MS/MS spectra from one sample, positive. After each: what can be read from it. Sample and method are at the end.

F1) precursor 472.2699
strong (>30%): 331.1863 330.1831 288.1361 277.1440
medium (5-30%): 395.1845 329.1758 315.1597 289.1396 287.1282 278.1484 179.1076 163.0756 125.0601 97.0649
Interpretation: Ion formula probably C27H38NO6+. Retention 5.6 min.
Assigned peaks: 330.1831: C20H26O4+•; 329.1758: C20H25O4+; 315.1597: C19H23O4+; 288.1361: C17H20O4+•; 287.1282: C17H19O4+; 277.1440: C16H21O4+; 179.1076: C11H15O2+; 163.0756: C10H11O2+; 125.0601: C7H9O2+; 97.0649: C6H9O+

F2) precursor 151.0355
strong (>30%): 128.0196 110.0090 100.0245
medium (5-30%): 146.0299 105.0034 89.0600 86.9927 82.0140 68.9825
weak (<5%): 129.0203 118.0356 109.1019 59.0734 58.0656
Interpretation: Reads as magnesium adduct ion (MgC5H7N2O2+). Retention 5.6 min.

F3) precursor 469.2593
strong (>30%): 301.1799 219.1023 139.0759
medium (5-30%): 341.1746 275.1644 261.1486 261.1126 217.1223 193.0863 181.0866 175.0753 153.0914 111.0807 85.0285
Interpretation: Ion C28H37O6+, likely [M+H]+ of C28H36O6; structure open. This scan alone may not settle the call. Retention 5.7 min.
Assigned peaks: 341.1746: C21H25O4+; 301.1799: C19H25O3+; 275.1644: C17H23O3+; 261.1486: C16H21O3+; 261.1126: C15H17O4+; 219.1023: C13H15O3+; 217.1223: C14H17O2+; 193.0863: C11H13O3+; 181.0866: C10H13O3+; 175.0753: C11H11O2+; 153.0914: C9H13O2+; 139.0759: C8H11O2+; 111.0807: C7H11O+; 85.0285: C4H5O2+

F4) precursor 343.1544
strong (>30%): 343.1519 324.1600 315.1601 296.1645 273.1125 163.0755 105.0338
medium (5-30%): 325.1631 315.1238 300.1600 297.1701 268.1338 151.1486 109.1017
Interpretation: Mass differences fit CO to 315.1601, C2H4 to 315.1238. Small ions: 109.1017 C8H13+. Retention 5.7 min.

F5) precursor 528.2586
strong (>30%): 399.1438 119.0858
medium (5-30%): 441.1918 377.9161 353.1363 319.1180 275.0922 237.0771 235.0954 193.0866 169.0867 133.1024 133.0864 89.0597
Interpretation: Ion C29H38NO8+, likely [M+NH4]+ of C29H34O8; structure open. This scan alone may not settle the call. Retention 5.7 min.
Assigned peaks: 441.1918: C25H29O7+ (loss of C4H9NO); 399.1438: C22H23O7+; 319.1180: C17H19O6+; 275.0922: C15H15O5+; 237.0771: C12H13O5+; 193.0866: C11H13O3+; 169.0867: C9H13O3+; 133.1024: C10H13+; 119.0858: C9H11+

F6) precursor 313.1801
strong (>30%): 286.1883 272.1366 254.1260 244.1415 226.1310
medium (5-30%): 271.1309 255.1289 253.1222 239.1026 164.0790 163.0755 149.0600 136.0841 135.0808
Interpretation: The ion is C20H25O3+. This scan alone may not settle the call. Some main peaks are unassigned, so the spectrum may be mixed. Retention 5.7 min.

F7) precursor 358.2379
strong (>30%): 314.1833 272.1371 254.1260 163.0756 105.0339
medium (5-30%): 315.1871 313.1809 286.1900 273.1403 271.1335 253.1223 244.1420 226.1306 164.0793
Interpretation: Ion formula probably C22H32NO3+. This scan alone may not settle the call. Some main peaks are unassigned, so the spectrum may be mixed. Retention 5.7 min.

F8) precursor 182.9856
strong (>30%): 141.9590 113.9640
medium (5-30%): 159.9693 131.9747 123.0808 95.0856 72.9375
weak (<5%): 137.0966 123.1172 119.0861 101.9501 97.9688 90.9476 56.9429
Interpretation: Reads as inorganic or metal-containing ion. Retention 5.7 min.

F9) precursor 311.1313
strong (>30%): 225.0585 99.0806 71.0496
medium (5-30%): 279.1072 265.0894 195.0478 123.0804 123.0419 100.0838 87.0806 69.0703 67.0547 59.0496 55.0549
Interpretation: Mass differences fit C2H6O to 265.0894. Ranked ion formulas (unconfirmed): C16H23O4S+, score 0.74. The first would be C16H22O4S as [M+H]+. Assuming C16H23O4S+: fragment formulas: 265.0894 C14H17O3S+, 225.0585 C11H13O3S+, 195.0478 C10H11O2S+, 99.0806 C6H11O+, 87.0806 C5H11O+, 71.0496 C4H7O+, 69.0703 C5H9+, 67.0547 C5H7+, 59.0496 C3H7O+, 55.0549 C4H7+. Retention 5.8 min.

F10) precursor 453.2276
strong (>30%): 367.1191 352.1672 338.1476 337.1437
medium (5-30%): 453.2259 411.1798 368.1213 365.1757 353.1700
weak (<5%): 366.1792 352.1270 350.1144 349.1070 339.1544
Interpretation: Ion C27H33O6+, likely [M+H]+ of C27H32O6; structure open. Retention 5.8 min.
Assigned peaks: 453.2259: C27H33O6+ (precursor); 411.1798: C24H27O6+ (loss of C3H6); 367.1191: C21H19O6+ (loss of C6H14); 365.1757: C23H25O4+ (loss of C4H8O2); 352.1672: C22H24O4+•; 337.1437: C21H21O4+

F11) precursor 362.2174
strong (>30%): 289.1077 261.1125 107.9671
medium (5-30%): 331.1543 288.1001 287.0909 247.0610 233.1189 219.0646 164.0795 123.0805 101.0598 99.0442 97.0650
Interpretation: Ion formula probably C17H32NO7+. The call may need more than this one scan. Some main peaks are unassigned, so the spectrum may be mixed. Retention 5.8 min.

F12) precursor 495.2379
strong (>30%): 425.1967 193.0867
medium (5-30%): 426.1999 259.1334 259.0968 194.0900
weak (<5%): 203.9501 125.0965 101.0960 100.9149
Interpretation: Ranked ion formulas (unconfirmed): C29H35O7+, score 0.85. Assuming C29H35O7+: assigned ions: 425.1967 C25H29O6+, 259.1334 C16H19O3+, 259.0968 C15H15O4+, 193.0867 C11H13O3+, 125.0965 C8H13O+. Retention 5.8 min.

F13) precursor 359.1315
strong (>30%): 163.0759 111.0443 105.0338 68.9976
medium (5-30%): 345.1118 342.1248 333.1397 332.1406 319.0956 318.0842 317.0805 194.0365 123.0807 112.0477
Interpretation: Ranked ion formulas (unconfirmed): C20H23O4S+, score 0.62. The first would be C20H22O4S as [M+H]+. Assuming C20H23O4S+: assigned ions: 163.0759 C10H11O2+, 111.0443 C6H7O2+, 105.0338 C7H5O+, 68.9976 C3HO2+. Retention 5.9 min.

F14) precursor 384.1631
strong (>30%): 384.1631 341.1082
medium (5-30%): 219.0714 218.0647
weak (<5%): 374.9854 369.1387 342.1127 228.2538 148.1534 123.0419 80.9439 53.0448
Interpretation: Ion C22H26NO3S+, likely [M+H]+ of C22H25NO3S; structure open. This scan alone may not settle the call. Retention 5.9 min.
Assigned peaks: 384.1631: C22H26NO3S+ (precursor); 369.1387: C21H23NO3S+•; 341.1082: C19H19NO3S+•; 219.0714: C12H13NOS+•; 218.0647: C12H12NOS+

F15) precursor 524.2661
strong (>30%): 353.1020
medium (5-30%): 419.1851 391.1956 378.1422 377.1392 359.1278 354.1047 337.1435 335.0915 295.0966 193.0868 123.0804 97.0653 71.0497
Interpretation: Small ions: 97.0653 C6H9O+, 71.0497 C4H7O+. Retention 5.9 min.

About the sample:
Organism or sample type: Homo sapiens
Instrument: Q Exactive
Treatment: peroxymonosulfate bleaching
Method: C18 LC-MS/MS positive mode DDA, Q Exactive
Material: tooth crown (enamel and dentin)
Project: phase 3 300 human teeth samples
Accession: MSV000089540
